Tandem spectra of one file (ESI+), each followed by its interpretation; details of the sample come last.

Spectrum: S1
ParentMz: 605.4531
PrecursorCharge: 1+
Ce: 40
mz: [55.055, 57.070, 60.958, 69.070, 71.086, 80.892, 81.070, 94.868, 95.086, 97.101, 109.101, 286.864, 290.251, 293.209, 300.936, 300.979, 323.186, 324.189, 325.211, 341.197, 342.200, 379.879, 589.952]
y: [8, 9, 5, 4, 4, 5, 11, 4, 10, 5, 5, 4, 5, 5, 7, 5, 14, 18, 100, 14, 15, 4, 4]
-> By mass alone: 95.086 C7H11+, 81.070 C6H9+, 57.070 C4H9+, 55.055 C4H7+. Formula candidates: C35H61N2O6+, score 0.31. RT = 10.0 min

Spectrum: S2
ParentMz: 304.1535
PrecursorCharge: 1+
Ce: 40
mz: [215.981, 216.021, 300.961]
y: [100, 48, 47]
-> Ion formula probably C17H22NO4+. RT = 9.9 min

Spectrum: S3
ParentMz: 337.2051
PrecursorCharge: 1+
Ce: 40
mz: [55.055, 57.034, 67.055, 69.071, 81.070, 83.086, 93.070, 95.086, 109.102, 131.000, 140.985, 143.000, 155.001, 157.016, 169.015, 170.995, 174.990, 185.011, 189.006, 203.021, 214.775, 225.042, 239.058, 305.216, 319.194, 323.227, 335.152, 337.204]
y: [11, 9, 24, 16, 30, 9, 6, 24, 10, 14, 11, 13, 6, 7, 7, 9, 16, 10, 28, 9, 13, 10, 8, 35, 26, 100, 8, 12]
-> Reads as calcium adduct ion (CaC15H36NO2Cl+). Estimated probability 0.57. The spectrum may be mixed. RT = 10.0 min

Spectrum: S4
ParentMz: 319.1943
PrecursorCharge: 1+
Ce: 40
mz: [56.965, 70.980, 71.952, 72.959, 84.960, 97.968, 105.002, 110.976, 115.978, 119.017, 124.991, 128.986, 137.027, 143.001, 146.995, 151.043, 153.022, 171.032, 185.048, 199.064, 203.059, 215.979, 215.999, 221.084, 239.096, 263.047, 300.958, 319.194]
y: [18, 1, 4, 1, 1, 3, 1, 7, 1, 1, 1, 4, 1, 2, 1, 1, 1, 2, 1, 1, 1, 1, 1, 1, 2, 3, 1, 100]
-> Reads as calcium adduct ion (CaC18H31O2+). Estimated probability 0.55. RT = 10.0 min

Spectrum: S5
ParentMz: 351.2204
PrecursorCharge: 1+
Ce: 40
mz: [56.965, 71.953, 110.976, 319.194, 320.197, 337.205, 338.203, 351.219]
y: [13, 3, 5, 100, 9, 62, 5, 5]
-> Neutral losses: CH4O to 319.194. Formula candidates: C17H35O5S+, score 0.62. Top candidate: [M+H]+ of C17H34O5S. Assuming C17H35O5S+: main product ions: 337.205 C16H33O5S+, 319.194 C16H31O4S+, 110.976 CH3O4S+. RT = 10.0 min

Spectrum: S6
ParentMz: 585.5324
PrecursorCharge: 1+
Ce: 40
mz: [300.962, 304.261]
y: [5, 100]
annotation: [null, "C18H35NNaO+"]
-> Ion formula probably C36H70N2NaO2+. Estimated probability 0.89. RT = 10.0 min

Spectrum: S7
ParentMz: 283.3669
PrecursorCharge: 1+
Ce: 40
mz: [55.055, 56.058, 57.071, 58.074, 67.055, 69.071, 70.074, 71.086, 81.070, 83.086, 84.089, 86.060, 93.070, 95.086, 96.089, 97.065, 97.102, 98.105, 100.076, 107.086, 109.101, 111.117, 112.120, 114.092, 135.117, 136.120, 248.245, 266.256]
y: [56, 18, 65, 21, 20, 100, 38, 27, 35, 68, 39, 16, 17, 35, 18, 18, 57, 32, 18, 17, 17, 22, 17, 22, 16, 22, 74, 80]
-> By mass alone: 83.086 C6H11+, 81.070 C6H9+, 71.086 C5H11+, 69.071 C5H9+, 67.055 C5H7+, 57.071 C4H9+, 55.055 C4H7+. The spectrum may be mixed. RT = 10.0 min

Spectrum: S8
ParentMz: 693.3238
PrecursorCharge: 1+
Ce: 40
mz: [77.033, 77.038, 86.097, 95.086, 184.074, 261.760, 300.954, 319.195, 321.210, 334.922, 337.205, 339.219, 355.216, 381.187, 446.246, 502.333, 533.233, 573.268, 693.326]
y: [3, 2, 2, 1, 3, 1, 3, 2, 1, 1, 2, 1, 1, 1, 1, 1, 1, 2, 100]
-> By mass alone: 95.086 C7H11+, 86.097 C5H12N+, 77.038 C6H5+. RT = 10.0 min

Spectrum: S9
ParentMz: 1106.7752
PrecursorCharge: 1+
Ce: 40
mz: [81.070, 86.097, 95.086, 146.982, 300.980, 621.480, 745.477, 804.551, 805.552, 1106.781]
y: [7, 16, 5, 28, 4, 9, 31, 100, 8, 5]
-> By mass alone: 95.086 C7H11+, 86.097 C5H12N+, 81.070 C6H9+. Often a marker: 86.097 (leucine or isoleucine immonium); isomers are possible. RT = 10.0 min

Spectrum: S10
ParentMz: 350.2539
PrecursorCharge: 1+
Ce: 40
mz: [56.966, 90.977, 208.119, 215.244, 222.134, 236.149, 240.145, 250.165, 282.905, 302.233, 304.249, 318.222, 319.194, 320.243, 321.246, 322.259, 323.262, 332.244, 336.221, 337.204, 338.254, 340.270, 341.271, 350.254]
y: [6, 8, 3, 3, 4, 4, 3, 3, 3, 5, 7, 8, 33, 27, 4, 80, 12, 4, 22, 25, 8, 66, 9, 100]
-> Neutral losses: CO to 322.259, CH2O to 320.243. RT = 9.9 min

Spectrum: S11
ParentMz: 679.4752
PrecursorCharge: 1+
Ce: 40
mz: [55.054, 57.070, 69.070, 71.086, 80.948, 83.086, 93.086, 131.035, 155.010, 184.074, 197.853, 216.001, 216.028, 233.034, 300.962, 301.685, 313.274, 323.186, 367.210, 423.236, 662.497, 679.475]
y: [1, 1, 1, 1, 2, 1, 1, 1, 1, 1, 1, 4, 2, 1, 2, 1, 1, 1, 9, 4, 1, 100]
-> By mass alone: 83.086 C6H11+, 71.086 C5H11+, 69.070 C5H9+, 57.070 C4H9+, 55.054 C4H7+. RT = 10.0 min

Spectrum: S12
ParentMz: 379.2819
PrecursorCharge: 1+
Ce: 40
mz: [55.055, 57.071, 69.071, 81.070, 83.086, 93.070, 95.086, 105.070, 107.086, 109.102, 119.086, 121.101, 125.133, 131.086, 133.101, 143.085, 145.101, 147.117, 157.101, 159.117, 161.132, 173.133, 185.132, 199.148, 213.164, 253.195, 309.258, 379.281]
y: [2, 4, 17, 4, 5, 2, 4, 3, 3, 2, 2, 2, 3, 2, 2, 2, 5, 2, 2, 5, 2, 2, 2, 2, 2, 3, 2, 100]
annotation: ["C4H7+", "C4H9+", "C5H9+", "C6H9+", "C6H11+", "C7H9+", "C7H11+", "C8H9+", "C8H11+", "C8H13+", "C9H11+", "C9H13+", "C9H17+", "C10H11+", "C10H13+", "C11H11+", "C11H13+", "C11H15+", "C12H13+", "C12H15+", "C12H17+", "C13H17+", "C14H17+", "C15H19+", null, null, null, "C21H40NaO4+ precursor"]
-> Probably MG 18:1, C21H40O4, as [M+Na]+. Another ion of the same compound would help confirm this. Estimated probability 0.83. RT = 10.0 min

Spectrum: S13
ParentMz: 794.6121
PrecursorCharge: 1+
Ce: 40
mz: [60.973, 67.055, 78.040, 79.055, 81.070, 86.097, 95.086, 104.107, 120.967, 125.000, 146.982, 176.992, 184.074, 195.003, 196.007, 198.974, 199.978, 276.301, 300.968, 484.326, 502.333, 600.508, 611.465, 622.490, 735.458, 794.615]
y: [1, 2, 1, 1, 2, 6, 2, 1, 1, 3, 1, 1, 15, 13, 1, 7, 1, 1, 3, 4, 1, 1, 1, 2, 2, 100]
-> By mass alone: 95.086 C7H11+, 86.097 C5H12N+, 81.070 C6H9+, 79.055 C6H7+, 67.055 C5H7+. RT = 9.9 min

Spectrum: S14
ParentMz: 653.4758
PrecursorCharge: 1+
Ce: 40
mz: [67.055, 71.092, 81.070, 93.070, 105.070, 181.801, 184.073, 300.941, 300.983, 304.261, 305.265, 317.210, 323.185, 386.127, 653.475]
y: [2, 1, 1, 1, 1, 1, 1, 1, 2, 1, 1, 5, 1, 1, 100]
annotation: ["C5H7+", null, "C6H9+", "C7H9+", "C8H9+", null, "C9H12O4+•", null, null, null, null, "C18H30NaO3+", null, null, "C39H66NaO6+ precursor"]
-> Ion formula probably C39H66NaO6+. Another ion of the same compound would help confirm this. Estimated probability 0.65. RT = 10.0 min

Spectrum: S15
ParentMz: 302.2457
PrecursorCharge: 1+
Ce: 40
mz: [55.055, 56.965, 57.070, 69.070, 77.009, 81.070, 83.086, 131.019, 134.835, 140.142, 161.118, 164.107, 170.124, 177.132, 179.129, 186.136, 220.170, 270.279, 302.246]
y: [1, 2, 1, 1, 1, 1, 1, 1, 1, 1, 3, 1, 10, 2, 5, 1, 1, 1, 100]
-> Composition C18H33NNaO+; not identified further. Another ion of the same compound would help confirm this. RT = 10.0 min

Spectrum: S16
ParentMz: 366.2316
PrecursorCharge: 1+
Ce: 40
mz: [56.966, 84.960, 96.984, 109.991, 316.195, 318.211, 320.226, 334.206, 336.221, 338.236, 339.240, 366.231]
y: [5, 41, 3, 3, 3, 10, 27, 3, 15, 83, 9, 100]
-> Neutral losses: CO to 338.236, CH2O to 336.221, CH2O2 to 320.226. RT = 9.9 min

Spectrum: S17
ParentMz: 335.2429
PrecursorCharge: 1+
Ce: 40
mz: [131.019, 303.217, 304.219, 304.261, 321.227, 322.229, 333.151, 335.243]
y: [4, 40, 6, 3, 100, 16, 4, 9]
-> Neutral losses: CH4O to 303.217. Formula candidates: C17H35O6+, score 0.69. Top candidate: [M+H]+ of C17H34O6. Assuming C17H35O6+: fragment formulas: 321.227 C16H33O6+, 303.217 C16H31O5+. RT = 10.0 min

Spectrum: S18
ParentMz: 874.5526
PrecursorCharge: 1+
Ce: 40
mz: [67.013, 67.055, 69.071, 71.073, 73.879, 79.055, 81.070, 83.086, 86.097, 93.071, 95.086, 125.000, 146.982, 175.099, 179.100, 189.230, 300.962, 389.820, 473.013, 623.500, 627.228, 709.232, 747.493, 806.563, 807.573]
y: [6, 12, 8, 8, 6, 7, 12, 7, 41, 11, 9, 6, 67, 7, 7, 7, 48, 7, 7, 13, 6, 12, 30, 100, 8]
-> By mass alone: 95.086 C7H11+, 93.071 C7H9+, 86.097 C5H12N+, 83.086 C6H11+, 81.070 C6H9+, 79.055 C6H7+, 69.071 C5H9+, 67.055 C5H7+. Often a marker: 86.097 (leucine or isoleucine immonium); isomers are possible. RT = 9.9 min

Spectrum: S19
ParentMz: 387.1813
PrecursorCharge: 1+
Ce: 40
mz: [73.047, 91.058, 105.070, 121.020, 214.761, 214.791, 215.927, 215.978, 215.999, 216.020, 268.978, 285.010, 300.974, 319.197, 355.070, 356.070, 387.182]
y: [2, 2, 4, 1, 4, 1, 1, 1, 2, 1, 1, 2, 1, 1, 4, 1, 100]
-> Likely siloxane background ion. Estimated probability 0.95. RT = 10.0 min

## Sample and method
Sample origin: Triticum aestivum
Instrument: Thermo Q Exactive HF-X Orbitrap
This injection: method: positive polarity, C18; strain: Zhengmai 7698; extract: 80% methanol; material: grain; cultivar: ZM7698; sample source: wheat grains
Study: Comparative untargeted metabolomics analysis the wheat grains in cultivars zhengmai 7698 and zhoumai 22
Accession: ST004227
